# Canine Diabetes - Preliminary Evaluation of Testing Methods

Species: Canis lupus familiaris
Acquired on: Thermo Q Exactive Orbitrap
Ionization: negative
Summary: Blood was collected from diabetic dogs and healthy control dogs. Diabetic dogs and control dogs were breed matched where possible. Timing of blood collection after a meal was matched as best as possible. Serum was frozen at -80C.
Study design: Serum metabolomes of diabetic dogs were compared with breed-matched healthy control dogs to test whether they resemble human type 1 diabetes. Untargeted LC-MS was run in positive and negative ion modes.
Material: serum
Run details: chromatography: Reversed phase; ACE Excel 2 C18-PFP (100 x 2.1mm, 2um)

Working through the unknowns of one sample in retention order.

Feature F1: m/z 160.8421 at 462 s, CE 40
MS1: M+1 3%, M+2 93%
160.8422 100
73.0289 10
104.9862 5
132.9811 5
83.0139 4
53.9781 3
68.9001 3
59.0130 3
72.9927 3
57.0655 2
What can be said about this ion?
Unknown.

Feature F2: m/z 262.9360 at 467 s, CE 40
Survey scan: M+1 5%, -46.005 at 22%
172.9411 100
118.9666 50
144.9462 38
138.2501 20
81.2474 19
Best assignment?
Reads as inorganic or metal-containing ion.

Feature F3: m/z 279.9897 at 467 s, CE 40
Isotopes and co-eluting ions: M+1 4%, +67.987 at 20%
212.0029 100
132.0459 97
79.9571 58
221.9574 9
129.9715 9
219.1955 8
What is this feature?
[M-H+HCOONa]- of C8H7NO4S; a weak lead is Indoxyl sulfate, O=S(=O)(O)Oc1c[nH]c2ccccc12 or something close to it. Likely class: Organic sulfuric acids and derivatives. This ion alone may not settle the call.
Fragment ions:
- 132.0459 C8H6NO-
- 212.0029 C8H6NO4S- loss of CHNaO2

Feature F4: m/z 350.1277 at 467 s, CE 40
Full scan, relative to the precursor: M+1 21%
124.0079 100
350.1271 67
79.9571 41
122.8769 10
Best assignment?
Tentative composition C14H22NO9-. What was isolated is the M+2 isotope of that ion.

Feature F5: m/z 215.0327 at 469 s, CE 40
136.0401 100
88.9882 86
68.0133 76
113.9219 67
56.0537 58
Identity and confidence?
Tentative composition C5H12O7P-. Much of the strong signal is not assigned to this ion. The spectrum may be mixed.

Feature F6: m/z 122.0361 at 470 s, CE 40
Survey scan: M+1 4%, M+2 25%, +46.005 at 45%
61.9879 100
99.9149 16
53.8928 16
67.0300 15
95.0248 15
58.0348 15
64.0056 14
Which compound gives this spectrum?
Mass differences fit HCN to 95.0248.

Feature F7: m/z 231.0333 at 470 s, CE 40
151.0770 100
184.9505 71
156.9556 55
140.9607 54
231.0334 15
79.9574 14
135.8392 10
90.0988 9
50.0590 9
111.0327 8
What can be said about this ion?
C9H11O5S-; most likely C9H12O5S as [M-H]-. No structure assigned. Much of the strong signal is not assigned to this ion. The spectrum may be mixed.

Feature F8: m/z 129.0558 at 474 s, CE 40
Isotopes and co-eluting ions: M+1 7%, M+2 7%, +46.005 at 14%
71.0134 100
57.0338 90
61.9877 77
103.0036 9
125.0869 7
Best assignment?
Tentative composition C6H9O3-.
Fragment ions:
- 57.0338 C3H5O- loss of C3H4O2
- 71.0134 C3H3O2- loss of C3H6O

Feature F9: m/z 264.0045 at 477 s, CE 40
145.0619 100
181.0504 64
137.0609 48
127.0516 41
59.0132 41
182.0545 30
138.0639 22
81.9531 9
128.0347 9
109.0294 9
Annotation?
No annotation.

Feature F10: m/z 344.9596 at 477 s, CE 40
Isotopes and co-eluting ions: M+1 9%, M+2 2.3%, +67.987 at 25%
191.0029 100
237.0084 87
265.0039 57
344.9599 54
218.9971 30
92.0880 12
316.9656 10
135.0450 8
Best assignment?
Mass differences fit CO to 316.9656, SO3 to 265.0039.

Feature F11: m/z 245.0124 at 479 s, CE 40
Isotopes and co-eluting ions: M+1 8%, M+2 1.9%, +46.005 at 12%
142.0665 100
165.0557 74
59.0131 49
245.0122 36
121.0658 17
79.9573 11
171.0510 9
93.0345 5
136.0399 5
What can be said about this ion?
Tentative composition C9H9O6S-.
Fragment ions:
- 59.0131 C2H3O2-
- 93.0345 C6H5O-
- 121.0658 C8H9O-
- 165.0557 C9H9O3- loss of SO3
- 245.0122 C9H9O6S- (precursor)

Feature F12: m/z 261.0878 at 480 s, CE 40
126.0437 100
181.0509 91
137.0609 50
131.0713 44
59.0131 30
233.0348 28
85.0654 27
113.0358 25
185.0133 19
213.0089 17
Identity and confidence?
C13H13N2O4-; most likely C13H14N2O4 as [M-H]-. No structure assigned. Likely class: Carboxylic acids and derivatives. A better scan would help confirm this. The spectrum may be mixed.
Chance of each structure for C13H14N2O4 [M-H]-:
- O=C(O)CC1NC(=O)C(Cc2ccccc2)NC1=O, p=0.24
- 2-(3-amino-2,5-dioxopyrrolidin-1-yl)-3-phenylpropanoic acid, NC1CC(=O)N(C(Cc2ccccc2)C(=O)O)C1=O, p=0.23
- 2-(3-benzyl-2,5-dioxopiperazin-1-yl)acetic acid, O=C(O)CN1CC(=O)NC(Cc2ccccc2)C1=O, p=0.03
- not listed, p=0.50
Fragment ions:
- 59.0131 C2H3O2-
- 85.0654 C5H9O-
- 113.0358 C4H5N2O2-
- 126.0437 C5H6N2O2-•
- 137.0609 C8H9O2-
- 181.0509 C9H9O4- loss of C4H4N2

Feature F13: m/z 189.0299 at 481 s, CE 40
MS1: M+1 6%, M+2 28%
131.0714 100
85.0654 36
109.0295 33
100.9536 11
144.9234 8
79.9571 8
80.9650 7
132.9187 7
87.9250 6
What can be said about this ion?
No confident match or formula.

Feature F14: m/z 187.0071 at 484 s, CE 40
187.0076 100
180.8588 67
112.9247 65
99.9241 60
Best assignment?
The ion is C7H7O4S-. A better scan would help confirm this. Much of the strong signal is not assigned to this ion. The spectrum may be mixed.

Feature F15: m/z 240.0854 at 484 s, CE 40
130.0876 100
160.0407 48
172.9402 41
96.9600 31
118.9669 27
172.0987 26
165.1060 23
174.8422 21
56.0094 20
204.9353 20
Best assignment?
The ion is C9H15NNaO5-. This ion alone may not settle the call. Much of the strong signal is not assigned to this ion.
